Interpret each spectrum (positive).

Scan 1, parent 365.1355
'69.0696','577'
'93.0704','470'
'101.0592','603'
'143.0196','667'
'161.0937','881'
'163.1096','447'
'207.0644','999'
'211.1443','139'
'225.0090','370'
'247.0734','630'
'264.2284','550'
Tentative composition C20H22NaO5+. This scan alone may not settle the call. tR 586 s.
Fragment ions: m/z 207.0644 C11H11O4+; m/z 163.1096 C9H16NaO+; m/z 161.0937 C9H14NaO+; m/z 101.0592 C5H9O2+; m/z 93.0704 C7H9+; m/z 69.0696 C5H9+

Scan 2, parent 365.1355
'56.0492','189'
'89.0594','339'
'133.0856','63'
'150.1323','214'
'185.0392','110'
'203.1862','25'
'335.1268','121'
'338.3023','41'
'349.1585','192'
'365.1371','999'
Tentative composition C20H22NaO5+. This scan alone may not settle the call. tR 589 s.

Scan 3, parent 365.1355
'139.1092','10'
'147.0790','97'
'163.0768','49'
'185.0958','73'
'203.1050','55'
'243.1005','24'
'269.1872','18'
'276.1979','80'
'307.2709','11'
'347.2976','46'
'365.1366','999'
Tentative composition C20H22NaO5+. This scan alone may not settle the call. tR 593 s.

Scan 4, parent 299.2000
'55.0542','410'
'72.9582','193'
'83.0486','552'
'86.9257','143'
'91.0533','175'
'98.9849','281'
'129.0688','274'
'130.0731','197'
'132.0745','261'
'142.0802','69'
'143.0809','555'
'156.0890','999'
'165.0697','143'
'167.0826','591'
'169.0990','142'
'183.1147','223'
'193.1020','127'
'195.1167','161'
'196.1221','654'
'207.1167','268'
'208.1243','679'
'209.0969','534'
Tentative composition C20H27O2+. Some main peaks are unassigned, so the spectrum may be mixed. tR 584 s.

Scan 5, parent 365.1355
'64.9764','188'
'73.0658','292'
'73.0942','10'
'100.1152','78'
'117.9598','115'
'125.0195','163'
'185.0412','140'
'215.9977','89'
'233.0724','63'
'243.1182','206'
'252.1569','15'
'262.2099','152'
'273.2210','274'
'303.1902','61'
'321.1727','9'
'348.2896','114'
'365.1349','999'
Tentative composition C20H22NaO5+. This scan alone may not settle the call. tR 587 s.

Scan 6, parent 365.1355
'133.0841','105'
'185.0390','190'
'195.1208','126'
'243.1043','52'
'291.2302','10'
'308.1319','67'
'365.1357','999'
Tentative composition C20H22NaO5+. This scan alone may not settle the call. tR 586 s.

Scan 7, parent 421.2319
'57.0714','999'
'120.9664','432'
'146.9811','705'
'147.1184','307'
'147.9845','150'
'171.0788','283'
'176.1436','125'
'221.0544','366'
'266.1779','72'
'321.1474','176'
The ion is C18H39NaO7P+. Some main peaks are unassigned, so the spectrum may be mixed. tR 584 s.

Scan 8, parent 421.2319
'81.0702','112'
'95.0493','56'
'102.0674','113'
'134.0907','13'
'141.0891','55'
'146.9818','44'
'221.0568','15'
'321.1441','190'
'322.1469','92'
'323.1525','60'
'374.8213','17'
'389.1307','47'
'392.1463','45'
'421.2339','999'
[M+Na]+ of C18H39O7P, probably Tri(butoxyethyl)phosphate, CCCCOCCOP(=O)(OCCOCCCC)OCCOCCCC. tR 593 s.
Fragment ions: m/z 421.2339 C18H39NaO7P+ precursor; m/z 321.1441 C12H27NaO6P+; m/z 146.9818 C2H5NaO4P+; m/z 141.0891 C6H14NaO2+; m/z 95.0493 C6H7O+; m/z 81.0702 C6H9+
Candidates for C18H39O7P [M+Na]+, with the chance of each: Tri(butoxyethyl)phosphate, CCCCOCCOP(=O)(OCCOCCCC)OCCOCCCC 0.92; something else 0.08

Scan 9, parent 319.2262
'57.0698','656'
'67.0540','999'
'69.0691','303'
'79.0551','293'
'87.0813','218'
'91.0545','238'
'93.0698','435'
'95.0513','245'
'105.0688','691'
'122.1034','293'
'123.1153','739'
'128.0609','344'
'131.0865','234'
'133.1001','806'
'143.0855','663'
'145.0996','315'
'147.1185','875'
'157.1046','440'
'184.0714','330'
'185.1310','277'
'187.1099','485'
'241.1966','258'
Small ions: 143.0855 C11H11+, 133.1001 C10H13+, 93.0698 C7H9+, 91.0545 C7H7+, 87.0813 C5H11O+, 79.0551 C6H7+, 69.0691 C5H9+, 67.0540 C5H7+, 57.0698 C4H9+. Possible markers: 91.0545 (benzyl or tropylium). tR 588 s.

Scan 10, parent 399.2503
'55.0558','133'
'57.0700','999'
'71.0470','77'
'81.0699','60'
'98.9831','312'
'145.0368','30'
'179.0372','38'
[M+H]+ of C18H39O7P; best candidate, uncertain: Tri(butoxyethyl)phosphate, CCCCOCCOP(=O)(OCCOCCCC)OCCOCCCC. tR 591 s.
Fragment ions: m/z 98.9831 H4O4P+; m/z 81.0699 C6H9+; m/z 57.0700 C4H9+
Candidates for C18H39O7P [M+H]+, with the chance of each: Tri(butoxyethyl)phosphate, CCCCOCCOP(=O)(OCCOCCCC)OCCOCCCC 0.52; tris[2-(2-methylpropoxy)ethyl] phosphate, CC(C)COCCOP(=O)(OCCOCC(C)C)OCCOCC(C)C 0.22; tris(2-butan-2-yloxyethyl) phosphate, CCC(C)OCCOP(=O)(OCCOC(C)CC)OCCOC(C)CC 0.03; something else 0.23

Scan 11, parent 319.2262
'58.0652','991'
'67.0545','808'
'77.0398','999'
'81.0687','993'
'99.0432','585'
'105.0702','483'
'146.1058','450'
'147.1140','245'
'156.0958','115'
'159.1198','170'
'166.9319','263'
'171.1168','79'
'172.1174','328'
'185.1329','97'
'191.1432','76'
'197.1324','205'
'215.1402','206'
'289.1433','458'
Tentative composition C20H31O3+. tR 591 s.

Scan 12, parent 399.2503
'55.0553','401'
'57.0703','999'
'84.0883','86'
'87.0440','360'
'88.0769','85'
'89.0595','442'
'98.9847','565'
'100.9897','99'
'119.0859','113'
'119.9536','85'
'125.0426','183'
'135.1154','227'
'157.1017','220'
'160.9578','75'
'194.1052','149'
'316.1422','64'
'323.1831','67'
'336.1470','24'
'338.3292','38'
[M+H]+ of C18H39O7P; best candidate, uncertain: Tri(butoxyethyl)phosphate, CCCCOCCOP(=O)(OCCOCCCC)OCCOCCCC. tR 592 s.
Fragment ions: m/z 157.1017 C12H13+; m/z 119.0859 C9H11+; m/z 98.9847 H4O4P+; m/z 89.0595 C4H9O2+; m/z 87.0440 C4H7O2+; m/z 57.0703 C4H9+
Candidates for C18H39O7P [M+H]+, with the chance of each: Tri(butoxyethyl)phosphate, CCCCOCCOP(=O)(OCCOCCCC)OCCOCCCC 0.54; tris[2-(2-methylpropoxy)ethyl] phosphate, CC(C)COCCOP(=O)(OCCOCC(C)C)OCCOCC(C)C 0.08; tris(2-butan-2-yloxyethyl) phosphate, CCC(C)OCCOP(=O)(OCCOC(C)CC)OCCOC(C)CC 0.04; something else 0.34

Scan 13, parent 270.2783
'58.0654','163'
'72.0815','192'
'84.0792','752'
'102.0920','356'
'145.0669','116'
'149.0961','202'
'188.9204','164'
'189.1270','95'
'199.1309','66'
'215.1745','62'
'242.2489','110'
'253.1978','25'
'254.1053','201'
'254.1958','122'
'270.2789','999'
The ion is C17H36NO+. This scan alone may not settle the call. tR 590 s.

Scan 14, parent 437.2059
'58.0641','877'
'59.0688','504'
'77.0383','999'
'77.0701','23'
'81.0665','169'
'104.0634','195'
Tentative composition C18H39KO7P+. Another ion of the same compound would help confirm this. Some main peaks are unassigned, so the spectrum may be mixed. tR 588 s.

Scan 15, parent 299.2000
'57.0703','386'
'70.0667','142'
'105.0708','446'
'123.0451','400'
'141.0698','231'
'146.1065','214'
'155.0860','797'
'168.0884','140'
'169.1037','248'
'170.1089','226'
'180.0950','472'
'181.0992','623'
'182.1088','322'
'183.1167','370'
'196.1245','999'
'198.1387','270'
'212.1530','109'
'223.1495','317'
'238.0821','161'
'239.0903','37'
Small ions: 155.0860 C12H11+, 141.0698 C11H9+, 57.0703 C4H9+. tR 584 s.

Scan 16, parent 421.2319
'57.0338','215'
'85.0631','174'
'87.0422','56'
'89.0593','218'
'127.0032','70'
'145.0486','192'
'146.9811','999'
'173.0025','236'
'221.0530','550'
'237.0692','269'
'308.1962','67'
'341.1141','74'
[M+Na]+ of C18H39O7P; best candidate, uncertain: Tri(butoxyethyl)phosphate, CCCCOCCOP(=O)(OCCOCCCC)OCCOCCCC. Likely class: Organic phosphoric acids and derivatives. tR 589 s.
Fragment ions: m/z 146.9811 C2H5NaO4P+; m/z 145.0486 C6H9O4+; m/z 127.0032 C5H3O4+; m/z 89.0593 C4H9O2+; m/z 57.0338 C3H5O+
Candidates for C18H39O7P [M+Na]+, with the chance of each: Tri(butoxyethyl)phosphate, CCCCOCCOP(=O)(OCCOCCCC)OCCOCCCC 0.59; something else 0.41

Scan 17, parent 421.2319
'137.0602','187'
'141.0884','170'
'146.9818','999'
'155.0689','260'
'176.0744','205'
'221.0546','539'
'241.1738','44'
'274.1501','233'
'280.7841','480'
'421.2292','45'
[M+Na]+ of C18H39O7P; best candidate, uncertain: Tri(butoxyethyl)phosphate, CCCCOCCOP(=O)(OCCOCCCC)OCCOCCCC. Likely class: Organic phosphoric acids and derivatives. tR 585 s.
Fragment ions: m/z 421.2292 C18H39NaO7P+ precursor; m/z 221.0546 C6H15NaO5P+; m/z 146.9818 C2H5NaO4P+; m/z 141.0884 C6H14NaO2+; m/z 137.0602 C8H9O2+
Candidates for C18H39O7P [M+Na]+, with the chance of each: Tri(butoxyethyl)phosphate, CCCCOCCOP(=O)(OCCOCCCC)OCCOCCCC 0.69; something else 0.31

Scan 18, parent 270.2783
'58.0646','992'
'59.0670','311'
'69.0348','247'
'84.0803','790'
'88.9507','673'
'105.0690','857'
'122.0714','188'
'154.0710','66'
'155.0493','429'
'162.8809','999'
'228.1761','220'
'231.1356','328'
The ion is C17H36NO+. This scan alone may not settle the call. tR 593 s.

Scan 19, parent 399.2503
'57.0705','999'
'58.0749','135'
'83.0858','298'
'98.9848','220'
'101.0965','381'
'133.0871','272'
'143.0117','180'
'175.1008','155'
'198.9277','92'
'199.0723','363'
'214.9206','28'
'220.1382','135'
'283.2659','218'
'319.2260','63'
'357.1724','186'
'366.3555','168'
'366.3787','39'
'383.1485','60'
[M+H]+ of C18H39O7P; best candidate, uncertain: Tri(butoxyethyl)phosphate, CCCCOCCOP(=O)(OCCOCCCC)OCCOCCCC. Likely class: Organic phosphoric acids and derivatives. tR 594 s.
Fragment ions: m/z 199.0723 C6H16O5P+; m/z 101.0965 C6H13O+; m/z 98.9848 H4O4P+; m/z 83.0858 C6H11+; m/z 57.0705 C4H9+
Candidates for C18H39O7P [M+H]+, with the chance of each: Tri(butoxyethyl)phosphate, CCCCOCCOP(=O)(OCCOCCCC)OCCOCCCC 0.54; tris[2-[(2-methylpropan-2-yl)oxy]ethyl] phosphate, CC(C)(C)OCCOP(=O)(OCCOC(C)(C)C)OCCOC(C)(C)C 0.07; something else 0.39

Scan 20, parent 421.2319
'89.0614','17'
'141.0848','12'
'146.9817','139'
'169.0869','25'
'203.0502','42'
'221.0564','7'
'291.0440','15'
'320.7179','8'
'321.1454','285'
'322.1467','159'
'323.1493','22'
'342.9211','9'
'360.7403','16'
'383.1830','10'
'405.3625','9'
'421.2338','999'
[M+Na]+ of C18H39O7P; best candidate, uncertain: Tri(butoxyethyl)phosphate, CCCCOCCOP(=O)(OCCOCCCC)OCCOCCCC. This scan alone may not settle the call. tR 584 s.
Fragment ions: m/z 421.2338 C18H39NaO7P+ precursor; m/z 321.1454 C12H27NaO6P+; m/z 146.9817 C2H5NaO4P+
Candidates for C18H39O7P [M+Na]+, with the chance of each: Tri(butoxyethyl)phosphate, CCCCOCCOP(=O)(OCCOCCCC)OCCOCCCC 0.64; tris[2-(2-methylpropoxy)ethyl] phosphate, CC(C)COCCOP(=O)(OCCOCC(C)C)OCCOCC(C)C 0.08; something else 0.28

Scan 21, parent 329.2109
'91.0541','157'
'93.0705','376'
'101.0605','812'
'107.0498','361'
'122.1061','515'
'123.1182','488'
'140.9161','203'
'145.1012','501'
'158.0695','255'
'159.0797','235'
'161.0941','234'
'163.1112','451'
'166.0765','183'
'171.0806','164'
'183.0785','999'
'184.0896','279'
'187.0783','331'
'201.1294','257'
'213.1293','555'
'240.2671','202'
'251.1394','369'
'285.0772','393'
Tentative composition C21H29O3+. tR 586 s.

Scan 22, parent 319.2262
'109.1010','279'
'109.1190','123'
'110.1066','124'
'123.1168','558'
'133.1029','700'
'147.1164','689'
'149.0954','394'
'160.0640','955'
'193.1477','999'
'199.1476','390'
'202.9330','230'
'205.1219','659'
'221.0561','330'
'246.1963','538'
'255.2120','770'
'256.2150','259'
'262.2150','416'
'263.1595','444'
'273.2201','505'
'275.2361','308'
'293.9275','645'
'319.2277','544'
Likely formula C20H30O3 ([M+H]+, ion C20H31O3+). tR 591 s.

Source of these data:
Organism: Tolypocladium inflatum
Instrument: 6545 Q-TOF LC/MS
Preparation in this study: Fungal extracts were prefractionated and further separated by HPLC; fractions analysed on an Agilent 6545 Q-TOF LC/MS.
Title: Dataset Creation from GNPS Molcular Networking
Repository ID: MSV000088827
